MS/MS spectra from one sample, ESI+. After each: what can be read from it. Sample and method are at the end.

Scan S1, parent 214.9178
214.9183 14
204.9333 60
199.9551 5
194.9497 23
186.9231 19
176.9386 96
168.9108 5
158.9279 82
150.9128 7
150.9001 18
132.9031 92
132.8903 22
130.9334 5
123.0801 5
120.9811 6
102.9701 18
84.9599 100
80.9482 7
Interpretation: Reads as inorganic or metal-containing ion. Estimated probability 0.80.

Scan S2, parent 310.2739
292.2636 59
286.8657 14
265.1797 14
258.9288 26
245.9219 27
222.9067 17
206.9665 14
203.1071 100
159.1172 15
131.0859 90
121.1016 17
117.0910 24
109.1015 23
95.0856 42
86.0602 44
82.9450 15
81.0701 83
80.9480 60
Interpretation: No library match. Formula: undetermined. Neutral losses: H2O to 292.2636. Low-mass fragments fit 121.1016 C9H13+, 117.0910 C6H13O2+, 109.1015 C8H13+, 95.0856 C7H11+, 86.0602 C4H8NO+, 81.0701 C6H9+.

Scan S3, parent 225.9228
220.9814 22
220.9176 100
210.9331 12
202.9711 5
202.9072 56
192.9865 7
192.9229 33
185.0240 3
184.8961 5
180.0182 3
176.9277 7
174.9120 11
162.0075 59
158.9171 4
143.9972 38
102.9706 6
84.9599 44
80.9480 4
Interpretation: Reads as inorganic or metal-containing ion. Estimated probability 0.80.

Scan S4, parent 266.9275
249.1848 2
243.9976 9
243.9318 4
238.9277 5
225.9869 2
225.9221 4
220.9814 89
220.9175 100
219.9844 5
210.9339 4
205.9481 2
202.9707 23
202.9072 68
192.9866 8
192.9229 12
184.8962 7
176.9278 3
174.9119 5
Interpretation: Reads as inorganic or metal-containing ion. Estimated probability 0.80.

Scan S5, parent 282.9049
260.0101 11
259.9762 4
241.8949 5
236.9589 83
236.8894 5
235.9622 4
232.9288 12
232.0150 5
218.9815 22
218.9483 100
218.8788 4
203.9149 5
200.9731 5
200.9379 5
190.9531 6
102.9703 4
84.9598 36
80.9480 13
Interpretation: Reads as inorganic or metal-containing ion. Estimated probability 0.80.

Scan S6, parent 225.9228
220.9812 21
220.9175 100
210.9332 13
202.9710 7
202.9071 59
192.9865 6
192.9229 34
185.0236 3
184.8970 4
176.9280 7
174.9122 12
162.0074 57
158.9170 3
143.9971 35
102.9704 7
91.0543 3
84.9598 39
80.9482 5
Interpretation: Reads as inorganic or metal-containing ion. Estimated probability 0.80.

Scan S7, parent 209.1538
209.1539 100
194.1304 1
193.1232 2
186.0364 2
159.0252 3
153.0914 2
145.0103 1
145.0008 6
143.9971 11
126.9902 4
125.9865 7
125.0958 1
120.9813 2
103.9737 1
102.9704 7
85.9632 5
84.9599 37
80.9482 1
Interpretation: Best ion formula, uncertain: C13H21O2+. The call may need more than this one scan.

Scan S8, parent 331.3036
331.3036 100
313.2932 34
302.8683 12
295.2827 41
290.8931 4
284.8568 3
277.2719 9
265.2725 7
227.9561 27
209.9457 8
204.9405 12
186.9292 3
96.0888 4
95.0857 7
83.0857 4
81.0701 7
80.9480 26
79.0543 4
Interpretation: Best ion formula, uncertain: C19H40NO3+. What was isolated is the M+1 isotope of that ion.

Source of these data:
Mass spectrometer: Q Exactive
Study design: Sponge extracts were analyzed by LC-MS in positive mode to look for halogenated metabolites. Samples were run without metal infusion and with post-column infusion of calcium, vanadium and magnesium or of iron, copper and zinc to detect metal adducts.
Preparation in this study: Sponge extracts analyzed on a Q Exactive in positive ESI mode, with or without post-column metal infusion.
Material: sponge extract
Method: positive mode, V/Ca/Mg infusion
Data set: 06102022 QE pos-mode
